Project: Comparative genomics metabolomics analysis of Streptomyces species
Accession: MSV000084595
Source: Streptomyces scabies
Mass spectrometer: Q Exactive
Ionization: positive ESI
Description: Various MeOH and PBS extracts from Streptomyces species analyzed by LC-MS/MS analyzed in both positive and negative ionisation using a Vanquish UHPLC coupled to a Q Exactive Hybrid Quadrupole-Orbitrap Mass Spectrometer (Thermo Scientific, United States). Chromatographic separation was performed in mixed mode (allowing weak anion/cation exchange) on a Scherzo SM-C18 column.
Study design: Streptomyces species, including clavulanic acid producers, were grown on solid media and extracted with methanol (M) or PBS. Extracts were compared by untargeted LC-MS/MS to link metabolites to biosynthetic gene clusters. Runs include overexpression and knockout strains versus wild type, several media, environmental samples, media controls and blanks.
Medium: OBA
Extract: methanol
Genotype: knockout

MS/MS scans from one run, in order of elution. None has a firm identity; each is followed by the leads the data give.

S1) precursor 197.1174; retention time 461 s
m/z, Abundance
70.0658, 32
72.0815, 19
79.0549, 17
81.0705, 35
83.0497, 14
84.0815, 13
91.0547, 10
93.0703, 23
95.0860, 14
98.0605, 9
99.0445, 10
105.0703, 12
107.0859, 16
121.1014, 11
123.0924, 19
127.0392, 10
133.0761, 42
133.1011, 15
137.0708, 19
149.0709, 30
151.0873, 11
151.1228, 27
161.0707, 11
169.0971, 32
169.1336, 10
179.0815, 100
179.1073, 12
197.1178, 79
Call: Mass differences fit H2O to 179.1073, CH2O2 + H2O to 133.1011. Low-mass fragments fit 169.0971 C8H13N2O2+, 151.1228 C9H15N2+, 137.0708 C7H9N2O+, 133.1011 C10H13+, 127.0392 C6H7O3+, 121.1014 C9H13+, 107.0859 C8H11+, 105.0703 C8H9+, 99.0445 C5H7O2+, 95.0860 C7H11+, 93.0703 C7H9+, 91.0547 C7H7+, 83.0497 C5H7O+, 81.0705 C6H9+.

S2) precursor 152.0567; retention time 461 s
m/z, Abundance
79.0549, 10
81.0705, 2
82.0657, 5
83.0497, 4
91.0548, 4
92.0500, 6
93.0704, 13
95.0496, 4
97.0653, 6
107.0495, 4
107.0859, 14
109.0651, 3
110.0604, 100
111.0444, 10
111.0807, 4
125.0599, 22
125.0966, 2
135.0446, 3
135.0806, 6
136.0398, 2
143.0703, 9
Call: Tentative composition C5H6N5O+. This spectrum alone may not be enough to confirm it. Much of the strong signal is not assigned to this ion.

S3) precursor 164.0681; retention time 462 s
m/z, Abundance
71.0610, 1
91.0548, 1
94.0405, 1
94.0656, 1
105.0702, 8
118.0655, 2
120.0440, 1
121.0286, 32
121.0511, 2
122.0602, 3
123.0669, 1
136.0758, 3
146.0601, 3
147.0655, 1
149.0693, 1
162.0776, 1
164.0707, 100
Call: Low-mass fragments fit 122.0602 C7H8NO+, 121.0511 C5H5N4+.
